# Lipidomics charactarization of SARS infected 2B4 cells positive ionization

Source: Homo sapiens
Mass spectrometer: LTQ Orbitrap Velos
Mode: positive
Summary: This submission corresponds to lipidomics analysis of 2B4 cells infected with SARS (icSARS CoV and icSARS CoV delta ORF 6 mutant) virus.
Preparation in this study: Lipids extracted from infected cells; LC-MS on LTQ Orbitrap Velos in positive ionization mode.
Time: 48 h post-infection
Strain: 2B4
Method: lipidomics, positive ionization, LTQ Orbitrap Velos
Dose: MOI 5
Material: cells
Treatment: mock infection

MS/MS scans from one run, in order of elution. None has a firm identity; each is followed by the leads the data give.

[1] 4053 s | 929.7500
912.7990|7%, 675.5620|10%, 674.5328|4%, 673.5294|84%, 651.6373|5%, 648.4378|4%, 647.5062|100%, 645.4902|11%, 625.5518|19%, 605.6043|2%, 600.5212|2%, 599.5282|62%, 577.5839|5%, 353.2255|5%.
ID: Composition C59H102NaO6+; not identified further. This scan alone may not settle the call.

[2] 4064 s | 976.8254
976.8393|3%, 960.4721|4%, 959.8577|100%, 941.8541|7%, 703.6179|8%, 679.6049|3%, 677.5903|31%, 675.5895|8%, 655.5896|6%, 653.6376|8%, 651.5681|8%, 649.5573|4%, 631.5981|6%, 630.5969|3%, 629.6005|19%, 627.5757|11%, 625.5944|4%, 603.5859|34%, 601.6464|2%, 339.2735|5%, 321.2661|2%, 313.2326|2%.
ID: Best ion formula, uncertain: C63H110NO6+. Some main peaks are unassigned, so the spectrum may be mixed.

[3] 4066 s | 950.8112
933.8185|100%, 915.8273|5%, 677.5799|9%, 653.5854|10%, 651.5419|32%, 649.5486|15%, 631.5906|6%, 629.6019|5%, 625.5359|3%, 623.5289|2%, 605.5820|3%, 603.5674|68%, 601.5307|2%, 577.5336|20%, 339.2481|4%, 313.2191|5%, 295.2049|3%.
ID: Composition C61H108NO6+; not identified further. This scan alone may not settle the call.
Peak formulas, by exact mass: 577.5336: C41H69O+; 603.5674: C40H75O3+; 651.5419: C39H73NO6+•; 653.5854: C44H77O3+

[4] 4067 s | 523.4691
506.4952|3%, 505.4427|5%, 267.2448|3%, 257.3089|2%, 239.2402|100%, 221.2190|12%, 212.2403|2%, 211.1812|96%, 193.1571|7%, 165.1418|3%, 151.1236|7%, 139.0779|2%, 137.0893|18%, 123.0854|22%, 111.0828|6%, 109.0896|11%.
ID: Composition C33H63O4+; not identified further. This scan alone may not settle the call.

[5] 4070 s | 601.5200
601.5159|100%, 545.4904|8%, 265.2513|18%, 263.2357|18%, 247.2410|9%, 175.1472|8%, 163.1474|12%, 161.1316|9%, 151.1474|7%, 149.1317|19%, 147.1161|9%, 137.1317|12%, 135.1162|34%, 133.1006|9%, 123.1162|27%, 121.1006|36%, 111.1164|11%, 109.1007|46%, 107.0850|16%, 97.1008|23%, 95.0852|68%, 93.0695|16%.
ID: Small ions: 163.1474 C12H19+, 161.1316 C12H17+, 151.1474 C11H19+, 149.1317 C11H17+, 147.1161 C11H15+, 137.1317 C10H17+, 135.1162 C10H15+, 133.1006 C10H13+, 123.1162 C9H15+, 121.1006 C9H13+, 111.1164 C8H15+, 109.1007 C8H13+, 107.0850 C8H11+, 97.1008 C7H13+, 95.0852 C7H11+, 93.0695 C7H9+. Candidate ion formulas, none certain: C36H73O4S+ (97% of fragment height).

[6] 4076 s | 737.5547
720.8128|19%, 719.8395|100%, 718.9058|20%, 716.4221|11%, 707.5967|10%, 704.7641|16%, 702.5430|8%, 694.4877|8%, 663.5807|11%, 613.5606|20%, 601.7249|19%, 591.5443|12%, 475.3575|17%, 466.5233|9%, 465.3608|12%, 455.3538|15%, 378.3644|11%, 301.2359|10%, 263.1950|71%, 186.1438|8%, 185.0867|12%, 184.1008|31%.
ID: Best ion formula, uncertain: C42H78N2O6P+. This scan alone may not settle the call.

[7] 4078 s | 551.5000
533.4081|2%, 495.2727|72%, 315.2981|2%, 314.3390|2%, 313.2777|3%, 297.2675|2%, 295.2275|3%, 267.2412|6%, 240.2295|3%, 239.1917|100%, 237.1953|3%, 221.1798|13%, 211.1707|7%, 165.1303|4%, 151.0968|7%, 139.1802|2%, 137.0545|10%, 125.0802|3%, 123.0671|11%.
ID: Composition C35H67O4+; not identified further. This scan alone may not settle the call.

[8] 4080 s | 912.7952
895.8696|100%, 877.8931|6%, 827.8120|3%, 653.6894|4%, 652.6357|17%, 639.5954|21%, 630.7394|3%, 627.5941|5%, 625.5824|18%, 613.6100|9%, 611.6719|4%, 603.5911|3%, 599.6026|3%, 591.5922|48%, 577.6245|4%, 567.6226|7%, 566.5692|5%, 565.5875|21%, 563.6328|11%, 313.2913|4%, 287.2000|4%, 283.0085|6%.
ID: Best ion formula, uncertain: C58H106NO6+.

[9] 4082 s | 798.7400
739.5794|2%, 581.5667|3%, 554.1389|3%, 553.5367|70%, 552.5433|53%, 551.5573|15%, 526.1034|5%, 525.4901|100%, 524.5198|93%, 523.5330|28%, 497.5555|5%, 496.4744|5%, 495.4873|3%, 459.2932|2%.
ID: Best ion formula, uncertain: C49H98NO6+. What was isolated is the M+2 isotope of that ion.

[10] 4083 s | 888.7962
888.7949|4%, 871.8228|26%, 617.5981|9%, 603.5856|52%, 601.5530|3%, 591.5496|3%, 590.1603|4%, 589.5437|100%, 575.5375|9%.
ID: Best ion formula, uncertain: C56H106NO6+.

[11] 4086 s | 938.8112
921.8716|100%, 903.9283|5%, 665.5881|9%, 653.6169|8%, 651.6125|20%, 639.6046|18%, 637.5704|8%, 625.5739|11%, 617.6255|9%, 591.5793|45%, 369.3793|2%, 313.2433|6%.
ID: Best ion formula, uncertain: C60H108NO6+. Some main peaks are unassigned, so the spectrum may be mixed.

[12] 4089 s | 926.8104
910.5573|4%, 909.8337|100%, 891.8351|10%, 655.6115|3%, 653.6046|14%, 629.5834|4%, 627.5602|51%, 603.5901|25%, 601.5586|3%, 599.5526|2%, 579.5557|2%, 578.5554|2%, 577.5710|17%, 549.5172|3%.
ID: Best ion formula, uncertain: C59H108NO6+.

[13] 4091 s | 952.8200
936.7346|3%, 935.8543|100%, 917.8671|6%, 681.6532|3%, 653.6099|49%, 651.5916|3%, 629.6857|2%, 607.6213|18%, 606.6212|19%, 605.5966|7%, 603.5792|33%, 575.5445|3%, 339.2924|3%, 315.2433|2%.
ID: Best ion formula, uncertain: C61H108NO6+. What was isolated is the M+2 isotope of that ion.

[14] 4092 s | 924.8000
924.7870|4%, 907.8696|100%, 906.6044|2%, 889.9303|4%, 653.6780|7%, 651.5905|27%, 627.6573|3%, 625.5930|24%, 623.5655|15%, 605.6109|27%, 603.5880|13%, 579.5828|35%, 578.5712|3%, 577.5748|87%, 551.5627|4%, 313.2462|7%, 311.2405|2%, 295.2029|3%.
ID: Best ion formula, uncertain: C59H106NO6+. This scan alone may not settle the call.

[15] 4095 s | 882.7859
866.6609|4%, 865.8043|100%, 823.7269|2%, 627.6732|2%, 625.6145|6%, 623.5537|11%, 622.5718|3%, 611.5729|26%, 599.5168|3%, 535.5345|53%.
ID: Best ion formula, uncertain: C57H104NO5+. This scan alone may not settle the call. Some main peaks are unassigned, so the spectrum may be mixed.

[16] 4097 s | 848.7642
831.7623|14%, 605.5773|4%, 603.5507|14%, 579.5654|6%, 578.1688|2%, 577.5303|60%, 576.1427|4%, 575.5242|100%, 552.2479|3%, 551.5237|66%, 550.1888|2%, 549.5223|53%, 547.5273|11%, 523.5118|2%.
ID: Composition C53H102NO6+; not identified further. Class: Glycerolipids. This scan alone may not settle the call.
Peak formulas, by exact mass: 549.5223: C36H69O3+; 575.5242: C37H69NO3+•; 603.5507: C36H75O6+; 831.7623: C53H101NO5+•

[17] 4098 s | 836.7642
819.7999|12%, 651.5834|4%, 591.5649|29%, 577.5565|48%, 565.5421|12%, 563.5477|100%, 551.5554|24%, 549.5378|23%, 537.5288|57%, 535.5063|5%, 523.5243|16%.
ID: Best ion formula, uncertain: C52H102NO6+. This scan alone may not settle the call.

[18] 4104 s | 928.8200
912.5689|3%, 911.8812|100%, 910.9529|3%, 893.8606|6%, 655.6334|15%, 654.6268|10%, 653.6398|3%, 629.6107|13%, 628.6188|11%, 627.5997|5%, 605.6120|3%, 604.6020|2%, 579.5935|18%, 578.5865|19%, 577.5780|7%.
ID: Best ion formula, uncertain: C59H108NO6+. What was isolated is the M+2 isotope of that ion.

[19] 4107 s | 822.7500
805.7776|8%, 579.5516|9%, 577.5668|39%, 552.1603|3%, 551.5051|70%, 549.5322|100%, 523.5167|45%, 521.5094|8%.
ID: Composition C51H100NO6+; not identified further. This scan alone may not settle the call.

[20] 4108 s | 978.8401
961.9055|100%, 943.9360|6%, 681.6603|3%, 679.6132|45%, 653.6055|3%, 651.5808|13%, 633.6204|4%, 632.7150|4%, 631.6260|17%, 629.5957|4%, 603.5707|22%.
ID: Best ion formula, uncertain: C63H112NO6+. This scan alone may not settle the call. Some main peaks are unassigned, so the spectrum may be mixed.

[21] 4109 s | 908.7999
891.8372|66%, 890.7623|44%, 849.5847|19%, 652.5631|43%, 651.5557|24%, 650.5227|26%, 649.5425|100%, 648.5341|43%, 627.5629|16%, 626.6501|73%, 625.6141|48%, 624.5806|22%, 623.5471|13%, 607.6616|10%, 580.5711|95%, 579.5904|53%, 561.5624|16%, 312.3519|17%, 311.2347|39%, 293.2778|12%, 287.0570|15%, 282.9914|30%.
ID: Best ion formula, uncertain: C59H106NO5+. This scan alone may not settle the call.

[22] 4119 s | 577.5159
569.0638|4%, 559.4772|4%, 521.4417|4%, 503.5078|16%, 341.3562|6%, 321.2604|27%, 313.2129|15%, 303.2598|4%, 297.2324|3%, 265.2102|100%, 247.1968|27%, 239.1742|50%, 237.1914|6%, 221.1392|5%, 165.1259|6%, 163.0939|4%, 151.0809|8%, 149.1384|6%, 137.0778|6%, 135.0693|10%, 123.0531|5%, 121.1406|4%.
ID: Best ion formula, uncertain: C37H69O4+. This scan alone may not settle the call.
